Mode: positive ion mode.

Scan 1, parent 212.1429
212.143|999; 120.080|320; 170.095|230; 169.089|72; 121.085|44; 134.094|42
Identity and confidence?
Tentatively N-phenyl-4-propan-2-ylaniline, CC(C)c1ccc(Nc2ccccc2)cc1 (C15H17N, [M+H]+). Estimated probability 0.55. Eluted at 6.4 min.
Annotated peaks: 212.143 precursor; 170.095 C12H12N+; 120.080 C8H10N+
Chance of each structure for C15H17N [M+H]+: 0.55 N-phenyl-4-propan-2-ylaniline, CC(C)c1ccc(Nc2ccccc2)cc1; 0.45 none of these

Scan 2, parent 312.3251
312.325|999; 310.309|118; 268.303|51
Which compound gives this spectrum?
Best ion formula, uncertain: C20H42NO+. This scan alone may not settle the call. Eluted at 8.3 min.

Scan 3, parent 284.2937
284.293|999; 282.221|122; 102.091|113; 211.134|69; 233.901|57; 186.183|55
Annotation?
Likely formula C18H37NO ([M+H]+, ion C18H38NO+). Eluted at 7.9 min.

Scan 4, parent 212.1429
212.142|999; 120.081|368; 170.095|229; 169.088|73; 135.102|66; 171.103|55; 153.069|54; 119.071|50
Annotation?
Tentatively N-phenyl-4-propan-2-ylaniline, CC(C)c1ccc(Nc2ccccc2)cc1 (C15H17N, [M+H]+). Class: Benzene and substituted derivatives. Estimated probability 0.54. Eluted at 6.3 min.
Annotated peaks: 212.142 precursor; 170.095 C12H12N+; 153.069 C12H9+; 120.081 C8H10N+
Chance of each structure for C15H17N [M+H]+: 0.54 N-phenyl-4-propan-2-ylaniline, CC(C)c1ccc(Nc2ccccc2)cc1; 0.46 none of these

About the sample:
Run type: blank
Data set: 3D Nightshades Soils, Blanks, Standards
Accession: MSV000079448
